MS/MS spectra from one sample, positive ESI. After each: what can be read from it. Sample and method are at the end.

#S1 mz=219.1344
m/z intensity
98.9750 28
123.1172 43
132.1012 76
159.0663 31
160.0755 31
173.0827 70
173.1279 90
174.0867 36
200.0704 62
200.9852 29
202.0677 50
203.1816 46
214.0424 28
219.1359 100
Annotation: Ion C9H19N2O4+, likely [M+H]+ of C9H18N2O4; structure open. RT 44 s.

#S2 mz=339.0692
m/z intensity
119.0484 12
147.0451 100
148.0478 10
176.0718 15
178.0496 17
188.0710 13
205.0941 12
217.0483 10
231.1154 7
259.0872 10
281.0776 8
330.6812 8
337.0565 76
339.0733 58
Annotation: Not annotated. RT 66 s.

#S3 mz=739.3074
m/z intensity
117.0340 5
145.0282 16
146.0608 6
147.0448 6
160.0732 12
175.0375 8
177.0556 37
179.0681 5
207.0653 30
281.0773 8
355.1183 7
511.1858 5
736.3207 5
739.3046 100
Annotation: No confident match or formula. RT 147 s.

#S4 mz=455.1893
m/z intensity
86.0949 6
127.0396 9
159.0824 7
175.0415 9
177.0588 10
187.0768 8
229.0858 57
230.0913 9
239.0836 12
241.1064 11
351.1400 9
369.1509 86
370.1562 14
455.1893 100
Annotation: Ion formula probably C20H32NaO10+. A better scan would help confirm this. RT 163 s.

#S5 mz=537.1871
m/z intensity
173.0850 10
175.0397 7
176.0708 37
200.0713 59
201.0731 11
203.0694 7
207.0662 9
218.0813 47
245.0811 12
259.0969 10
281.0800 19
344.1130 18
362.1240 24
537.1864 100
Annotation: No confident match or formula. RT 180 s.

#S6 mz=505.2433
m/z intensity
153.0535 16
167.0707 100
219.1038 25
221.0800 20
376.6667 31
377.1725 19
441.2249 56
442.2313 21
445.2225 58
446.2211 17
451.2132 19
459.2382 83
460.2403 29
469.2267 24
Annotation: Neutral losses: CH2O2 to 459.2382, C2H4O2 to 445.2225. Fragments with one fitting formula: 167.0707 C9H11O3+. RT 213 s.

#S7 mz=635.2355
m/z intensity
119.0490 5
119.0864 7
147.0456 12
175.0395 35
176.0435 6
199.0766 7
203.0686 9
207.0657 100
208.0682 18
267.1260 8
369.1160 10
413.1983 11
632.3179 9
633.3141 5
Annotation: Ion formula probably C31H39O14+. (p = 0.76). RT 241 s.
Assigned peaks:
119.0490 C8H7O+
119.0864 C9H11+
175.0395 C10H7O3+
207.0657 C11H11O4+

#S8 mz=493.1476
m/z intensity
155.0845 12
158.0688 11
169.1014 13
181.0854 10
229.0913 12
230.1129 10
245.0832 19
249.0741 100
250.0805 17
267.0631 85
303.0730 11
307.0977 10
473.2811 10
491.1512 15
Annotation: Ion formula probably C25H26NaO9+. (p = 0.83). RT 244 s.
Assigned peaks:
169.1014 C13H13+
181.0854 C10H13O3+
229.0913 C7H17O8+
249.0741 C11H14NaO5+
250.0805 C11H15NaO5+•
267.0631 C14H12NaO4+
307.0977 C19H15O4+

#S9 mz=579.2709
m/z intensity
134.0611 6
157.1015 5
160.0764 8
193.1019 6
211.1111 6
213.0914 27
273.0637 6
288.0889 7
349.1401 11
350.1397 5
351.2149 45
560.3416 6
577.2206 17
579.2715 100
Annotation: Fragments with one fitting formula: 157.1015 C12H13+. RT 247 s.

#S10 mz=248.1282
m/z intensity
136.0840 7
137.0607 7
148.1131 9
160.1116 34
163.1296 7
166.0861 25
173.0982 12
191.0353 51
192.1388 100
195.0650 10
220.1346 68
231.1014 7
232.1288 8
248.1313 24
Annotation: Ion formula probably C14H18NO3+. (p = 0.85). RT 265 s.
Assigned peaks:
137.0607 C8H9O2+
148.1131 C10H14N+
160.1116 C11H14N+
166.0861 C9H12NO2+
192.1388 C12H18NO+
231.1014 C14H15O3+
248.1313 C14H18NO3+ (precursor)

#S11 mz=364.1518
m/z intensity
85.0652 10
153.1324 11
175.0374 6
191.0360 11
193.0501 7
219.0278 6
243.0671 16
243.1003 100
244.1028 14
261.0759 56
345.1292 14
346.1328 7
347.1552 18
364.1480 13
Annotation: Ion formula probably C20H23NNaO4+. A better scan would help confirm this. (p = 0.71). RT 269 s.
Assigned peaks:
85.0652 C5H9O+
175.0374 C8H8NaO3+
193.0501 C10H9O4+
243.1003 C13H16NaO3+
261.0759 C15H12NNaO2+•
364.1480 C20H23NNaO4+ (precursor)

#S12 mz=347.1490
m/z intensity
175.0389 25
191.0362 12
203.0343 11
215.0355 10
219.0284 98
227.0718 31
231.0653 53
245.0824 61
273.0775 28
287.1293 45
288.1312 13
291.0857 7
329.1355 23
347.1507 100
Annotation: Ion formula C19H23O6+; adduct and structure open. A better scan would help confirm this. RT 270 s.

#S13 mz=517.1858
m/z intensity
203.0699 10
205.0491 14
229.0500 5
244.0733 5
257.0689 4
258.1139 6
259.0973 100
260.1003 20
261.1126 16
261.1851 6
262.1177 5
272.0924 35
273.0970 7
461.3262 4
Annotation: Ion formula probably C30H29O8+. (p = 0.84). RT 303 s.
Assigned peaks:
203.0699 C12H11O3+
205.0491 C11H9O4+
229.0500 C13H9O4+
259.0973 C15H15O4+
261.1126 C15H17O4+

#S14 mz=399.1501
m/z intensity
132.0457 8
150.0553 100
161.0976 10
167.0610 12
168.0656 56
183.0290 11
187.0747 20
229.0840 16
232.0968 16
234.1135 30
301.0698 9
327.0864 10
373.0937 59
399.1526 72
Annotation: Fragments with one fitting formula: 168.0656 C8H10NO3+, 167.0610 C11H7N2+. RT 314 s.

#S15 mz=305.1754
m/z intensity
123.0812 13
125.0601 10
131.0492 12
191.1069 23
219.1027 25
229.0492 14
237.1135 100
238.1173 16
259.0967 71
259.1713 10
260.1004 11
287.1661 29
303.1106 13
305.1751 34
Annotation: Ion formula C18H25O4+; adduct and structure open. RT 341 s.

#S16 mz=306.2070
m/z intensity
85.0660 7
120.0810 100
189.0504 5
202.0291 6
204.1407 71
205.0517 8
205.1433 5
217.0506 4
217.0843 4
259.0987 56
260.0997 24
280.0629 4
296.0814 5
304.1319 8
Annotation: Ion C18H28NO3+, likely [M+H]+ of C18H27NO3; structure open. Much of the strong signal is not assigned to this ion. RT 365 s.

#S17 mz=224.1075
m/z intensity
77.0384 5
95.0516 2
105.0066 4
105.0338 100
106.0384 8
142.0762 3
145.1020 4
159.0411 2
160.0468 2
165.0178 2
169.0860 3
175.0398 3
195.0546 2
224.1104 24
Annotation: Ion formula probably C15H14NO+. This spectrum alone may not be enough to confirm it. (p = 0.80). RT 376 s.
Assigned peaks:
77.0384 C6H5+
105.0338 C7H5O+

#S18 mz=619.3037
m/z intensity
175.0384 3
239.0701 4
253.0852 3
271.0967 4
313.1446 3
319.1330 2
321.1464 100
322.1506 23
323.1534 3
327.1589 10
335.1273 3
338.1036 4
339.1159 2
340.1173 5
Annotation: Ion C38H44NaO6+, likely [2M+Na]+ of C19H22O3; structure open. This ion alone may not settle the call. (p = 0.73). RT 485 s.
Assigned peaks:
239.0701 C15H11O3+
271.0967 C16H15O4+
321.1464 C19H22NaO3+
327.1589 C20H23O4+

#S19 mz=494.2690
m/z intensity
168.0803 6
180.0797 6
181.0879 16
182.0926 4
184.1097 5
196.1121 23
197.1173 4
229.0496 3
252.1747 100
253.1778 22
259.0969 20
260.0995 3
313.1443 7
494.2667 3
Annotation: Ranked ion formulas (unconfirmed): C25H40N3O5S+, score 0.46. RT 594 s.

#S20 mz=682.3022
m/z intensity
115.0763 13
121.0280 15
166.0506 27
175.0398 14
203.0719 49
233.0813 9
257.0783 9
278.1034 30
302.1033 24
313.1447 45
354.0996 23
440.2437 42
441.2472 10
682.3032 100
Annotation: No confident match or formula. RT 596 s.

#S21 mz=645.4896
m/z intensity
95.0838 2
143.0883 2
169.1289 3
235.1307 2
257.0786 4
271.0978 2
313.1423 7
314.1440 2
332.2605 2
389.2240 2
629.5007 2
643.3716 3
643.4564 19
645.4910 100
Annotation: Unassigned. RT 682 s.

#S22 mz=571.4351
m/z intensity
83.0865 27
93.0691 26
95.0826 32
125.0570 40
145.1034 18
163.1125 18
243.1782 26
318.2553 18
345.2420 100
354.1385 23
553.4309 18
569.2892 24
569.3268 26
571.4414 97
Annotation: Fragments with one fitting formula: 163.1125 C11H15O+. RT 682 s.

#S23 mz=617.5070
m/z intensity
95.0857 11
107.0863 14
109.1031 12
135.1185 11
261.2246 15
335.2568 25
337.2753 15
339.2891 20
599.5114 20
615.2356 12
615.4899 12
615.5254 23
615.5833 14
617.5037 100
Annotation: Fragments with one fitting formula: 95.0857 C7H11+. RT 769 s.

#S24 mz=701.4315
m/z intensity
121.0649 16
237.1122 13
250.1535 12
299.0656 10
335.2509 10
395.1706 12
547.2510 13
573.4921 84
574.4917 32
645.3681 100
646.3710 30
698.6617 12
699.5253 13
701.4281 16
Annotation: Neutral losses: C4H8 to 645.3681. Fragments with one fitting formula: 121.0649 C8H9O+. RT 807 s.

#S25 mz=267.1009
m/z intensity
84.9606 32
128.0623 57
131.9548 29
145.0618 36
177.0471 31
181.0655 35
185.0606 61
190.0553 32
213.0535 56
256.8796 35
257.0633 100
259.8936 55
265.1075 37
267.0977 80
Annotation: Ion formula probably C15H16NaO3+. This ion alone may not settle the call. Much of the strong signal is not assigned to this ion. RT 898 s.

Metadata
Organism or sample type: Citrus sinensis
Mass spectrometer: maXis 4G
Preparation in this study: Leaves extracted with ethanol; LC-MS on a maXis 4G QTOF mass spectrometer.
Extract: ethanol
Method: maXis 4G LC-MS
Material: leaf
Dataset: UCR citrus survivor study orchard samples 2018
